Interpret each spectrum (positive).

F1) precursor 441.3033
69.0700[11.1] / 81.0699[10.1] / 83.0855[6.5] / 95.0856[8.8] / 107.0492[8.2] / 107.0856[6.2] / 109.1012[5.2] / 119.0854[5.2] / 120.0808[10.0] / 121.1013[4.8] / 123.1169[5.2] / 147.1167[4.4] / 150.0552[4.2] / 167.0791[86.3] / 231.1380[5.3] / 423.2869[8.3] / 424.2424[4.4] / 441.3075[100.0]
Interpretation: By mass alone: 147.1167 C11H15+, 123.1169 C9H15+, 120.0808 C8H10N+, 119.0854 C9H11+, 109.1012 C8H13+, 107.0856 C8H11+, 107.0492 C7H7O+, 95.0856 C7H11+, 83.0855 C6H11+, 81.0699 C6H9+, 69.0700 C5H9+. Elutes at 410 s.

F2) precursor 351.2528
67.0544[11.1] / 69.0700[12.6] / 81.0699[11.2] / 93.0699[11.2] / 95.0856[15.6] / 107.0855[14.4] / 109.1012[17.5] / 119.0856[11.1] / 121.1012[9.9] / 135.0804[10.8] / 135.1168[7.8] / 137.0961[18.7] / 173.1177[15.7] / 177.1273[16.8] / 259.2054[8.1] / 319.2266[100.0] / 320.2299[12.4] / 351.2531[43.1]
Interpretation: C21H35O4+; most likely C21H34O4 as [M+H]+. No structure assigned. Elutes at 422 s.
Annotated peaks: 67.0544 = C5H7+ | 69.0700 = C5H9+ | 81.0699 = C6H9+ | 93.0699 = C7H9+ | 95.0856 = C7H11+ | 107.0855 = C8H11+ | 109.1012 = C8H13+ | 119.0856 = C9H11+ | 135.0804 = C9H11O+ | 135.1168 = C10H15+ | 137.0961 = C9H13O+ | 173.1177 = C9H17O3+ | 177.1273 = C12H17O+ | 259.2054 = C18H27O+ | 319.2266 = C20H31O3+ | 351.2531 = C21H35O4+ precursor

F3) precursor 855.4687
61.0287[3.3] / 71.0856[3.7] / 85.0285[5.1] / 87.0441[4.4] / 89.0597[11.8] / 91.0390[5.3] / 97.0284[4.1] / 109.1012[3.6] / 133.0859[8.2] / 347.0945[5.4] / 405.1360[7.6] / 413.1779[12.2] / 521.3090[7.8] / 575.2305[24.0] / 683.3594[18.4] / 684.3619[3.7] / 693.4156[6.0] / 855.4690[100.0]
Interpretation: Best ion formula, uncertain: C42H72NaO16+. A better scan would help confirm this. Elutes at 425 s.
Annotated peaks: 61.0287 = C2H5O2+ | 71.0856 = C5H11+ | 85.0285 = C4H5O2+ | 87.0441 = C4H7O2+ | 89.0597 = C4H9O2+ | 91.0390 = C3H7O3+ | 97.0284 = C5H5O2+ | 109.1012 = C8H13+ | 133.0859 = C6H13O3+ | 347.0945 = C12H20NaO10+ | 405.1360 = C15H26NaO11+ | 413.1779 = C18H30NaO9+ | 521.3090 = C27H46NaO8+ | 575.2305 = C24H40NaO14+ | 683.3594 = C33H56NaO13+ | 855.4690 = C42H72NaO16+ precursor

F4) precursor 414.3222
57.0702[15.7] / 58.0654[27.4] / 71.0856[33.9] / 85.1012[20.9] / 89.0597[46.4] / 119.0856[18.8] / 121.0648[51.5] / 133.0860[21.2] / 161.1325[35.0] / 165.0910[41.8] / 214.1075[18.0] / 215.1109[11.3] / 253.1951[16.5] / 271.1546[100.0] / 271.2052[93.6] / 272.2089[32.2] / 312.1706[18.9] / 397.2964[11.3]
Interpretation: The ion is C23H44NO5+. A better scan would help confirm this. Elutes at 428 s.
Annotated peaks: 57.0702 = C4H9+ | 71.0856 = C5H11+ | 85.1012 = C6H13+ | 119.0856 = C9H11+ | 121.0648 = C8H9O+ | 161.1325 = C12H17+ | 165.0910 = C10H13O2+ | 214.1075 = C10H16NO4+ | 271.1546 = C14H23O5+

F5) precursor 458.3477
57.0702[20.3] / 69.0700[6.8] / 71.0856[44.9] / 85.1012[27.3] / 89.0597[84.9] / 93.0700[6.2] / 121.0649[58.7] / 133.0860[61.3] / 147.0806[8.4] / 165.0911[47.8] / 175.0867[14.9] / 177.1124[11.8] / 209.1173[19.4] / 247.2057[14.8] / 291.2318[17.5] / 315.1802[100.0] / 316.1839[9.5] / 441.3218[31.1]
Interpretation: Tentatively CCCCCCCCCc1ccc(OCCOCCOCCOCCOCCO)cc1 or a related isomer (C25H44O6, [M+NH4]+). Elutes at 427 s.
Chance of each structure for C25H44O6 [M+NH4]+: CCCCCCC(C)(C)c1ccc(OCCOCCOCCOCCOCCO)cc1: 28% | CCCCCCCCCc1ccc(OCCOCCOCCOCCOCCO)cc1: 14% | not listed: 58%
Annotated peaks: 57.0702 = C4H9+ | 69.0700 = C5H9+ | 71.0856 = C5H11+ | 85.1012 = C6H13+ | 93.0700 = C7H9+ | 121.0649 = C8H9O+ | 147.0806 = C10H11O+ | 165.0911 = C10H13O2+ | 209.1173 = C12H17O3+ | 247.2057 = C17H27O+ | 315.1802 = C16H27O6+ | 441.3218 = C25H45O6+

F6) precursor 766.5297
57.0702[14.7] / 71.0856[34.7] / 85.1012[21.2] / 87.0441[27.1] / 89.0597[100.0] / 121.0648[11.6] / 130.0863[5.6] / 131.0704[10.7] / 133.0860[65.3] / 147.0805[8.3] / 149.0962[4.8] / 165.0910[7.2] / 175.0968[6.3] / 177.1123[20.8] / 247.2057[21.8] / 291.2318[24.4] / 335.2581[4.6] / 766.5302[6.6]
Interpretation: Tentatively CCCCCCCCCc1ccc(OCCOCCOCCOCCOCCOCCOCCOCCOCCOCCOCCOCCO)cc1 or a related isomer (C39H72O13, [M+NH4]+). Elutes at 421 s.
Chance of each structure for C39H72O13 [M+NH4]+: CCCCCCCCCc1ccc(OCCOCCOCCOCCOCCOCCOCCOCCOCCOCCOCCOCCO)cc1: 33% | CCCCCCC(C)(C)c1ccc(OCCOCCOCCOCCOCCOCCOCCOCCOCCOCCOCCOCCO)cc1: 4% | not listed: 63%
Annotated peaks: 57.0702 = C4H9+ | 71.0856 = C5H11+ | 85.1012 = C6H13+ | 87.0441 = C4H7O2+ | 89.0597 = C4H9O2+ | 121.0648 = C8H9O+ | 131.0704 = C6H11O3+ | 133.0860 = C6H13O3+ | 147.0805 = C10H11O+ | 149.0962 = C10H13O+ | 165.0910 = C10H13O2+ | 175.0968 = C8H15O4+ | 177.1123 = C8H17O4+ | 247.2057 = C17H27O+ | 291.2318 = C19H31O2+ | 335.2581 = C21H35O3+ | 766.5302 = C39H76NO13+ precursor

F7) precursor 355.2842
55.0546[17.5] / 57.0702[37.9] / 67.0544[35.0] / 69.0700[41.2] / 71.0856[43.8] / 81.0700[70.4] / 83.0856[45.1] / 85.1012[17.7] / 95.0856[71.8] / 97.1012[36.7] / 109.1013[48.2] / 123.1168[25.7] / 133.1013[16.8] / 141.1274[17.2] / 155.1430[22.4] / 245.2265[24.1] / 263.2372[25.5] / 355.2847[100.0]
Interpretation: C21H39O4+; most likely C21H38O4 as [M+H]+. No structure assigned. Elutes at 413 s.
Annotated peaks: 55.0546 = C4H7+ | 57.0702 = C4H9+ | 67.0544 = C5H7+ | 69.0700 = C5H9+ | 71.0856 = C5H11+ | 81.0700 = C6H9+ | 83.0856 = C6H11+ | 85.1012 = C6H13+ | 95.0856 = C7H11+ | 97.1012 = C7H13+ | 109.1013 = C8H13+ | 123.1168 = C9H15+ | 133.1013 = C10H13+ | 141.1274 = C9H17O+ | 155.1430 = C10H19O+ | 245.2265 = C18H29+ | 263.2372 = C18H31O+ | 355.2847 = C21H39O4+ precursor

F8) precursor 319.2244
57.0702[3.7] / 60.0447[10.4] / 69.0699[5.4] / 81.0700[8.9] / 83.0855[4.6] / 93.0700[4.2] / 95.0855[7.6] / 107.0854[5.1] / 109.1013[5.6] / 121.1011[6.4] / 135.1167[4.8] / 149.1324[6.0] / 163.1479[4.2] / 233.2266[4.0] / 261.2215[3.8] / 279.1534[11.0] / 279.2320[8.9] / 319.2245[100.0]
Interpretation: Best ion formula, uncertain: C18H32NaO3+. A better scan would help confirm this. Elutes at 425 s.
Annotated peaks: 57.0702 = C4H9+ | 69.0699 = C5H9+ | 81.0700 = C6H9+ | 83.0855 = C6H11+ | 93.0700 = C7H9+ | 95.0855 = C7H11+ | 107.0854 = C8H11+ | 109.1013 = C8H13+ | 135.1167 = C10H15+ | 149.1324 = C11H17+ | 163.1479 = C12H19+ | 233.2266 = C17H29+ | 261.2215 = C18H29O+ | 279.2320 = C18H31O2+ | 319.2245 = C18H32NaO3+ precursor

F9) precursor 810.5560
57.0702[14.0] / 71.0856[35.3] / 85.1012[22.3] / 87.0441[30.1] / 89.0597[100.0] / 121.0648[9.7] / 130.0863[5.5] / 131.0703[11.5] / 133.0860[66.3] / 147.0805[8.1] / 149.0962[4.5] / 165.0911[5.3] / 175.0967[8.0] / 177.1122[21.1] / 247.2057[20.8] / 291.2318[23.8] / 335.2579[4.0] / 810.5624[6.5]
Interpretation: Tentatively CCCCCCCCCc1ccc(OCCOCCOCCOCCOCCOCCOCCOCCOCCOCCOCCOCCOCCO)cc1 or a related isomer (C41H76O14, [M+NH4]+). Elutes at 419 s.
Chance of each structure for C41H76O14 [M+NH4]+: CCCCCCCCCc1ccc(OCCOCCOCCOCCOCCOCCOCCOCCOCCOCCOCCOCCOCCO)cc1: 23% | CCCCCCC(C)(C)c1ccc(OCCOCCOCCOCCOCCOCCOCCOCCOCCOCCOCCOCCOCCO)cc1: 5% | CCC(C)CCC(CC)c1ccc(OCCOCCOCCOCCOCCOCCOCCOCCOCCOCCOCCOCCOCCO)cc1: 5% | CCCCCC(C)(CC)c1ccc(OCCOCCOCCOCCOCCOCCOCCOCCOCCOCCOCCOCCOCCO)cc1: 3% | not listed: 64%
Annotated peaks: 57.0702 = C4H9+ | 71.0856 = C5H11+ | 85.1012 = C6H13+ | 87.0441 = C4H7O2+ | 89.0597 = C4H9O2+ | 121.0648 = C8H9O+ | 131.0703 = C6H11O3+ | 133.0860 = C6H13O3+ | 147.0805 = C10H11O+ | 149.0962 = C10H13O+ | 165.0911 = C10H13O2+ | 175.0967 = C8H15O4+ | 177.1122 = C8H17O4+ | 247.2057 = C17H27O+ | 291.2318 = C19H31O2+ | 810.5624 = C41H80NO14+ precursor

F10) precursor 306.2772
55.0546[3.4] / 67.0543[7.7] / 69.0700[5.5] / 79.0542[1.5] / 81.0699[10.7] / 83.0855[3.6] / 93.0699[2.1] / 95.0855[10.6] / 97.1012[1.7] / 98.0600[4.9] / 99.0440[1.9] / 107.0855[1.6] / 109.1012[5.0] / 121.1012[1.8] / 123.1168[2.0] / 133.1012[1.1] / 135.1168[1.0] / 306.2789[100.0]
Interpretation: Best ion formula, uncertain: C20H36NO+. Elutes at 428 s.
Annotated peaks: 55.0546 = C4H7+ | 67.0543 = C5H7+ | 69.0700 = C5H9+ | 79.0542 = C6H7+ | 81.0699 = C6H9+ | 83.0855 = C6H11+ | 93.0699 = C7H9+ | 95.0855 = C7H11+ | 97.1012 = C7H13+ | 98.0600 = C5H8NO+ | 107.0855 = C8H11+ | 109.1012 = C8H13+ | 123.1168 = C9H15+ | 133.1012 = C10H13+ | 135.1168 = C10H15+ | 306.2789 = C20H36NO+ precursor

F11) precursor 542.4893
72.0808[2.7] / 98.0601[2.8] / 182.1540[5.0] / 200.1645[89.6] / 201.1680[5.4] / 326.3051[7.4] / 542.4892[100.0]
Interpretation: Best ion formula, uncertain: C31H64N3O4+. Elutes at 420 s.
Annotated peaks: 182.1540 = C11H20NO+ | 200.1645 = C11H22NO2+ | 326.3051 = C20H40NO2+ | 542.4892 = C31H64N3O4+ precursor

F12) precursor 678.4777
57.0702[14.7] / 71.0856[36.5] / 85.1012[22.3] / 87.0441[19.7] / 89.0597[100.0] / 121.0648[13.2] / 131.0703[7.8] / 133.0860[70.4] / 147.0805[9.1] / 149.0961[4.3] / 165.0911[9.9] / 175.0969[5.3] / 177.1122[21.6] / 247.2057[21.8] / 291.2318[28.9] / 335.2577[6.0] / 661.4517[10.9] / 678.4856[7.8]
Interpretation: Tentatively CCCCCCCCCc1ccc(OCCOCCOCCOCCOCCOCCOCCOCCOCCOCCO)cc1 or a related isomer (C35H64O11, [M+NH4]+). Elutes at 423 s.
Chance of each structure for C35H64O11 [M+NH4]+: CCCCCCCCCc1ccc(OCCOCCOCCOCCOCCOCCOCCOCCOCCOCCO)cc1: 18% | CCCCCCC(C)(C)c1ccc(OCCOCCOCCOCCOCCOCCOCCOCCOCCOCCO)cc1: 14% | CC(C)CC(C)CC(C)c1ccc(OCCOCCOCCOCCOCCOCCOCCOCCOCCOCCO)cc1: 6% | not listed: 62%
Annotated peaks: 57.0702 = C4H9+ | 71.0856 = C5H11+ | 85.1012 = C6H13+ | 87.0441 = C4H7O2+ | 89.0597 = C4H9O2+ | 121.0648 = C8H9O+ | 131.0703 = C6H11O3+ | 133.0860 = C6H13O3+ | 147.0805 = C10H11O+ | 149.0961 = C10H13O+ | 165.0911 = C10H13O2+ | 175.0969 = C8H15O4+ | 177.1122 = C8H17O4+ | 247.2057 = C17H27O+ | 291.2318 = C19H31O2+ | 335.2577 = C21H35O3+ | 661.4517 = C35H65O11+ | 678.4856 = C35H68NO11+ precursor

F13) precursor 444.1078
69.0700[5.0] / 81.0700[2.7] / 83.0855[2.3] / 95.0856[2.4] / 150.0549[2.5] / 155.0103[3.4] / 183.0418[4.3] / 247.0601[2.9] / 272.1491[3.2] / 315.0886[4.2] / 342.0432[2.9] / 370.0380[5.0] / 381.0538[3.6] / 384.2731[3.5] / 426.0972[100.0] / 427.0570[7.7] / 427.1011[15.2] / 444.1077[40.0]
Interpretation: C25H18NO7+; most likely C25H17NO7 as [M+H]+. No structure assigned. Elutes at 416 s.
Chance of each structure for C25H17NO7 [M+H]+: COc1ccc2c3c(n(-c4ccc(O)c(C(=O)O)c4)c(=O)c2c1OC)-c1ccccc1C3=O: 35% | not listed: 65%
Annotated peaks: 426.0972 = C25H16NO6+ | 444.1077 = C25H18NO7+ precursor

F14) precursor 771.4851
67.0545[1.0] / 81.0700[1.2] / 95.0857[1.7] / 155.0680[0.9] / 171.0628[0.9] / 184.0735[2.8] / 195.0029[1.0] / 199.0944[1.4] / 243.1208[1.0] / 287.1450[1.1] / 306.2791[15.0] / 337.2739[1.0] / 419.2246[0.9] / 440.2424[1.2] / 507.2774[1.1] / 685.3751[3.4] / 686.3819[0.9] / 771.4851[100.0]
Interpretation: Best ion formula, uncertain: C39H72NaO13+. This ion alone may not settle the call. Elutes at 422 s.

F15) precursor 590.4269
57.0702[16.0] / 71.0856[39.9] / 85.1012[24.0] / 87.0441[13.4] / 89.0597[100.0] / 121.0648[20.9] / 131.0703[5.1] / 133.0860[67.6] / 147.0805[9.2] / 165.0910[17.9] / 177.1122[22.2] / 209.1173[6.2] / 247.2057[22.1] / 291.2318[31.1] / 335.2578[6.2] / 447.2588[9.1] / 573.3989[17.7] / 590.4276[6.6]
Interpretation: Tentatively CCCCCCCCCc1ccc(OCCOCCOCCOCCOCCOCCOCCOCCO)cc1 or a related isomer (C31H56O9, [M+NH4]+). Likely class: Phenol ethers. Elutes at 424 s.
Chance of each structure for C31H56O9 [M+NH4]+: CCCCCCCCCc1ccc(OCCOCCOCCOCCOCCOCCOCCOCCO)cc1: 30% | CCCCCCC(C)(C)c1ccc(OCCOCCOCCOCCOCCOCCOCCOCCO)cc1: 20% | not listed: 50%
Annotated peaks: 57.0702 = C4H9+ | 71.0856 = C5H11+ | 85.1012 = C6H13+ | 87.0441 = C4H7O2+ | 121.0648 = C8H9O+ | 131.0703 = C6H11O3+ | 147.0805 = C10H11O+ | 165.0910 = C10H13O2+ | 209.1173 = C12H17O3+ | 247.2057 = C17H27O+ | 291.2318 = C19H31O2+ | 447.2588 = C22H39O9+ | 573.3989 = C31H57O9+ | 590.4276 = C31H60NO9+ precursor

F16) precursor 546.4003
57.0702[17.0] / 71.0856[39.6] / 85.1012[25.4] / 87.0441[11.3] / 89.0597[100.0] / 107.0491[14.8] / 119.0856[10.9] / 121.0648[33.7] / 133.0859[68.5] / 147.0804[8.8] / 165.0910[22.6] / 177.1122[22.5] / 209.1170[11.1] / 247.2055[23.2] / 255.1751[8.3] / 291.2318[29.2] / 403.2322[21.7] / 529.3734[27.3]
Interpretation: Tentatively CCCCCCCCCc1ccc(OCCOCCOCCOCCOCCOCCOCCO)cc1 or a related isomer (C29H52O8, [M+NH4]+). Elutes at 426 s.
Chance of each structure for C29H52O8 [M+NH4]+: CCCCCCCCCc1ccc(OCCOCCOCCOCCOCCOCCOCCO)cc1: 22% | CCCCCCC(C)(C)c1ccc(OCCOCCOCCOCCOCCOCCOCCO)cc1: 18% | not listed: 60%
Annotated peaks: 57.0702 = C4H9+ | 71.0856 = C5H11+ | 85.1012 = C6H13+ | 87.0441 = C4H7O2+ | 107.0491 = C7H7O+ | 119.0856 = C9H11+ | 121.0648 = C8H9O+ | 147.0804 = C10H11O+ | 165.0910 = C10H13O2+ | 209.1170 = C12H17O3+ | 247.2055 = C17H27O+ | 255.1751 = C18H23O+ | 291.2318 = C19H31O2+ | 403.2322 = C20H35O8+ | 529.3734 = C29H53O8+

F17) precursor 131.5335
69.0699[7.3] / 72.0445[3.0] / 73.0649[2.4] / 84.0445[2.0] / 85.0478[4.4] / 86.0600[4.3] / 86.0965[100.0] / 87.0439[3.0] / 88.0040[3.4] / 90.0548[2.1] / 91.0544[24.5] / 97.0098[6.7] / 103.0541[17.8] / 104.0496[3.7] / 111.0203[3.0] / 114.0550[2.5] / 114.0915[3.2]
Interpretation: No annotation. Elutes at 419 s.

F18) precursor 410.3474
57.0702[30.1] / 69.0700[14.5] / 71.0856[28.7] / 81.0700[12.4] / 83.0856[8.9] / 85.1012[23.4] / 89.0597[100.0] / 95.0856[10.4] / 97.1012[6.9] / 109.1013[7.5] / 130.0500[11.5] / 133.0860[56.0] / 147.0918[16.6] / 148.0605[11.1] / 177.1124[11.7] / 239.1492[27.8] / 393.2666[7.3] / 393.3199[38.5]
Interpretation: Tentatively 2-[2-[2-[2-(2-undecoxyethoxy)ethoxy]ethoxy]ethoxy]ethanol, CCCCCCCCCCCOCCOCCOCCOCCOCCO or a related isomer (C21H44O6, [M+NH4]+). Elutes at 416 s.
Chance of each structure for C21H44O6 [M+NH4]+: 2-[2-[2-[2-(2-undecoxyethoxy)ethoxy]ethoxy]ethoxy]ethanol, CCCCCCCCCCCOCCOCCOCCOCCOCCO: 53% | CC(C)CCCCCCCCOCCOCCOCCOCCOCCO: 6% | CCCCCCCC(C)CCOCCOCCOCCOCCOCCO: 5% | CCC(C)CCCCCCCOCCOCCOCCOCCOCCO: 5% | not listed: 31%
Annotated peaks: 57.0702 = C4H9+ | 69.0700 = C5H9+ | 71.0856 = C5H11+ | 81.0700 = C6H9+ | 83.0856 = C6H11+ | 85.1012 = C6H13+ | 95.0856 = C7H11+ | 97.1012 = C7H13+ | 109.1013 = C8H13+ | 239.1492 = C10H23O6+ | 393.3199 = C21H45O6+

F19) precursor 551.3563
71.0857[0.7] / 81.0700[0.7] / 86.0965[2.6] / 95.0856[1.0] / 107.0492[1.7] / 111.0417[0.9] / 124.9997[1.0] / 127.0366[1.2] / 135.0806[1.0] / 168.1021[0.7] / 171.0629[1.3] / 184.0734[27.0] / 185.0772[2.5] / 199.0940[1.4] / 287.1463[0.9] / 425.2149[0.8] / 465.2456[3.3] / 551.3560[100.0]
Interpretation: By mass alone: 107.0492 C7H7O+, 86.0965 C5H12N+. Elutes at 424 s.

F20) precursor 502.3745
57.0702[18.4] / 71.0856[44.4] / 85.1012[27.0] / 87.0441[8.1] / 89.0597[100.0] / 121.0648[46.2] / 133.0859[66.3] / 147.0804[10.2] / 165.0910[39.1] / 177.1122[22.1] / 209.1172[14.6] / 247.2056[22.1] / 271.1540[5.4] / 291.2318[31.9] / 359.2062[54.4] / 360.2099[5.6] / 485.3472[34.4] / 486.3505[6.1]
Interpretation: Tentatively CCCCCCCCCc1ccc(OCCOCCOCCOCCOCCOCCO)cc1 or a related isomer (C27H48O7, [M+NH4]+). Likely class: Benzene and substituted derivatives. Elutes at 426 s.
Chance of each structure for C27H48O7 [M+NH4]+: CCCCCCC(C)(C)c1ccc(OCCOCCOCCOCCOCCOCCO)cc1: 21% | CCCCCCCCCc1ccc(OCCOCCOCCOCCOCCOCCO)cc1: 14% | not listed: 65%
Annotated peaks: 57.0702 = C4H9+ | 71.0856 = C5H11+ | 85.1012 = C6H13+ | 87.0441 = C4H7O2+ | 121.0648 = C8H9O+ | 147.0804 = C10H11O+ | 165.0910 = C10H13O2+ | 209.1172 = C12H17O3+ | 247.2056 = C17H27O+ | 271.1540 = C14H23O5+ | 359.2062 = C18H31O7+ | 485.3472 = C27H49O7+

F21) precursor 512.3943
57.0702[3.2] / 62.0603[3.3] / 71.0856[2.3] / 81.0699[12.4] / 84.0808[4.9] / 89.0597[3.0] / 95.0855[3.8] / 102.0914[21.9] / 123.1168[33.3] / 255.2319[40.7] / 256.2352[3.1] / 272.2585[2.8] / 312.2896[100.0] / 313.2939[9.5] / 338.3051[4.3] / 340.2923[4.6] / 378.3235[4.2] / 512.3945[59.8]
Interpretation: C29H54NO6+; most likely C29H53NO6 as [M+H]+. No structure assigned. Elutes at 411 s.
Chance of each structure for C29H53NO6 [M+H]+: CCCCCCCCCCCCCC(=O)OCCN1C(C)(C)CC(OC(=O)CCC(=O)O)CC1(C)C (in silico): 17% | not listed: 83%
Annotated peaks: 81.0699 = C6H9+ | 84.0808 = C5H10N+ | 102.0914 = C5H12NO+ | 123.1168 = C9H15+ | 255.2319 = C16H31O2+ | 312.2896 = C19H38NO2+ | 338.3051 = C21H40NO2+ | 512.3945 = C29H54NO6+ precursor

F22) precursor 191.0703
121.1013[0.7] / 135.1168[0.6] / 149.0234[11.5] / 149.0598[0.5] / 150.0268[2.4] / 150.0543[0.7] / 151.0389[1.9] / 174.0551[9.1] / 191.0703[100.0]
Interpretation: The ion is C11H11O3+. A better scan would help confirm this. Elutes at 419 s.
Chance of each structure for C11H12O4 [M+H-H2O]+: 2-propoxycarbonylbenzoic acid, CCCOC(=O)c1ccccc1C(=O)O: 36% | not listed: 64%
Annotated peaks: 149.0234 = C8H5O3+ | 149.0598 = C9H9O2+ | 151.0389 = C8H7O3+ | 191.0703 = C11H11O3+ precursor

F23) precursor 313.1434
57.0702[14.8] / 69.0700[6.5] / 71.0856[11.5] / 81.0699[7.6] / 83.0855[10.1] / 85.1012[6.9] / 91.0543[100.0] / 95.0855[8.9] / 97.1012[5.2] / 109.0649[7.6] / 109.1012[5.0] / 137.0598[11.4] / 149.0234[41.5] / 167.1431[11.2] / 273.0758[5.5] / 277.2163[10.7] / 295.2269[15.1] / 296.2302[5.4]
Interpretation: [M+H]+ of C19H20O4; probably Benzyl butyl phthalate, CCCCOC(=O)c1ccccc1C(=O)OCc1ccccc1 or a near isomer. Elutes at 414 s.
Chance of each structure for C19H20O4 [M+H]+: Benzyl butyl phthalate, CCCCOC(=O)c1ccccc1C(=O)OCc1ccccc1: 78% | not listed: 22%
Annotated peaks: 57.0702 = C4H9+ | 69.0700 = C5H9+ | 71.0856 = C5H11+ | 81.0699 = C6H9+ | 83.0855 = C6H11+ | 85.1012 = C6H13+ | 91.0543 = C7H7+ | 95.0855 = C7H11+ | 97.1012 = C7H13+ | 109.0649 = C7H9O+ | 109.1012 = C8H13+ | 137.0598 = C8H9O2+ | 149.0234 = C8H5O3+

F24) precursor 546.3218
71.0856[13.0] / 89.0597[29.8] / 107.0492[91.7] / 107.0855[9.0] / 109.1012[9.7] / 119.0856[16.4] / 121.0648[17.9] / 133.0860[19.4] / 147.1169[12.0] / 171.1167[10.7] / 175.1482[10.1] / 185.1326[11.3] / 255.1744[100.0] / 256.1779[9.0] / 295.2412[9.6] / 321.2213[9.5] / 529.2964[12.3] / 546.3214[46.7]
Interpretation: Best ion formula, uncertain: C34H44NO5+. Elutes at 420 s.
Annotated peaks: 71.0856 = C5H11+ | 107.0492 = C7H7O+ | 107.0855 = C8H11+ | 109.1012 = C8H13+ | 119.0856 = C9H11+ | 121.0648 = C8H9O+ | 147.1169 = C11H15+ | 171.1167 = C13H15+ | 175.1482 = C13H19+ | 185.1326 = C14H17+ | 255.1744 = C18H23O+ | 295.2412 = C22H31+ | 321.2213 = C23H29O+ | 529.2964 = C34H41O5+ | 546.3214 = C34H44NO5+ precursor

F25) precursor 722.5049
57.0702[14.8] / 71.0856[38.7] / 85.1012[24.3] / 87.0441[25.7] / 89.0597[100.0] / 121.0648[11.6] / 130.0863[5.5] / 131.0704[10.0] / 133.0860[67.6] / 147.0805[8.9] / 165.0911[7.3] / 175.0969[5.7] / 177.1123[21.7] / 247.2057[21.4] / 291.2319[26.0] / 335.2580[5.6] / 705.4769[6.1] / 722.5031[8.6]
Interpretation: Tentatively CCCCCCCCCc1ccc(OCCOCCOCCOCCOCCOCCOCCOCCOCCOCCOCCO)cc1 or a related isomer (C37H68O12, [M+NH4]+). Elutes at 420 s.
Chance of each structure for C37H68O12 [M+NH4]+: CCCCCCCCCc1ccc(OCCOCCOCCOCCOCCOCCOCCOCCOCCOCCOCCO)cc1: 37% | CCCCCCC(C)(C)c1ccc(OCCOCCOCCOCCOCCOCCOCCOCCOCCOCCOCCO)cc1: 11% | CCC(C)CCC(CC)c1ccc(OCCOCCOCCOCCOCCOCCOCCOCCOCCOCCOCCO)cc1: 6% | not listed: 46%
Annotated peaks: 57.0702 = C4H9+ | 71.0856 = C5H11+ | 85.1012 = C6H13+ | 87.0441 = C4H7O2+ | 89.0597 = C4H9O2+ | 121.0648 = C8H9O+ | 131.0704 = C6H11O3+ | 133.0860 = C6H13O3+ | 147.0805 = C10H11O+ | 165.0911 = C10H13O2+ | 175.0969 = C8H15O4+ | 177.1123 = C8H17O4+ | 247.2057 = C17H27O+ | 291.2319 = C19H31O2+ | 335.2580 = C21H35O3+ | 705.4769 = C37H69O12+ | 722.5031 = C37H72NO12+ precursor

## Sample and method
Organism: Alternaria
MS platform: Q Exactive
Time: 3 weeks
Material: fungal culture extract
Method: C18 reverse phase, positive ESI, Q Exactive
Extract: ethyl acetate
Data set: Chemical and Genetic Fungal Diversity
Tags: LCMS, ALTERNARIA
